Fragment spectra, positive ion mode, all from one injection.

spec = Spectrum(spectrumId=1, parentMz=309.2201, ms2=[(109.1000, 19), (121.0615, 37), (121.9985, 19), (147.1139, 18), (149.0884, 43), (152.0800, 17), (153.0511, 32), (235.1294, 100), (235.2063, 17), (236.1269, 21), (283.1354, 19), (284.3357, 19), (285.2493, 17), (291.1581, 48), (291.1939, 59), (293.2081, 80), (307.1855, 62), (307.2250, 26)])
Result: Composition C20H30NaO+; not identified further. This ion alone may not settle the call. Much of the strong signal is not assigned to this ion. Eluted at 5.7 min.

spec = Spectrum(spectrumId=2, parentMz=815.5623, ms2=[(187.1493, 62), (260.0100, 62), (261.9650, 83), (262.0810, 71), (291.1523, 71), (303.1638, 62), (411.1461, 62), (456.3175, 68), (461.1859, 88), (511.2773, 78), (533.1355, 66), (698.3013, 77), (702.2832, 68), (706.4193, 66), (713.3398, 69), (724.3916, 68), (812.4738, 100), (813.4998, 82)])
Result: Ion formula probably C46H80NaO10+. This ion alone may not settle the call. Eluted at 6.6 min.

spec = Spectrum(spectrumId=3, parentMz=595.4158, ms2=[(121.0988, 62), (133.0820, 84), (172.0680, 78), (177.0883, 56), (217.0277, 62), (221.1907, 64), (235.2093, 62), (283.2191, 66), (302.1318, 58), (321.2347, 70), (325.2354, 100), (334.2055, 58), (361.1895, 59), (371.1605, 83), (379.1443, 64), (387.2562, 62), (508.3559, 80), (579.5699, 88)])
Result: Ion formula probably C32H60NaO8+. A better scan would help confirm this. Eluted at 6.7 min.

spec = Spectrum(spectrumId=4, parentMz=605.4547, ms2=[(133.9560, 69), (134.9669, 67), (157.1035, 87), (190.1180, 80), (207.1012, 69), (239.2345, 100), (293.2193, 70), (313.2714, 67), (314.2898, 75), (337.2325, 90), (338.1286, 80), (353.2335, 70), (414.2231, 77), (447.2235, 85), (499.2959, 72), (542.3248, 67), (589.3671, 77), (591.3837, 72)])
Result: Ion formula probably C35H66KO5+. This ion alone may not settle the call. Eluted at 7.0 min.

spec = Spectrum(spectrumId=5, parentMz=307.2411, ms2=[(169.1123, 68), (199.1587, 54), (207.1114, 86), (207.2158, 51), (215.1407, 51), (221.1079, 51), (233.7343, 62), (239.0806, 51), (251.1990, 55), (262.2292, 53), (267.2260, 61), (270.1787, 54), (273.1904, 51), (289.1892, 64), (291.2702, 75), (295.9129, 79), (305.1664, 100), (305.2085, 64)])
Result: Ion formula probably C18H36KO+. This ion alone may not settle the call. Eluted at 7.1 min.

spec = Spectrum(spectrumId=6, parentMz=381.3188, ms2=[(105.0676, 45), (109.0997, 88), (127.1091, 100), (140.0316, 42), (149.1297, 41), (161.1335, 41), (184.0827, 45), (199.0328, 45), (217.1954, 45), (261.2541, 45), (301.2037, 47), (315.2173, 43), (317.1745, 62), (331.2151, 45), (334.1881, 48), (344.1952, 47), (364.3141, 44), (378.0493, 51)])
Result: Ion formula probably C27H41O+. A better scan would help confirm this. Eluted at 9.4 min.

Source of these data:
Organism or sample type: Cyanobacteria
Acquired on: maXis
Preparation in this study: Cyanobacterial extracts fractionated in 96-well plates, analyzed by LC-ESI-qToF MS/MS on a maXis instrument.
Sample: method: LC-ESI-qToF MS/MS, maXis
Study: Cyanobacteria
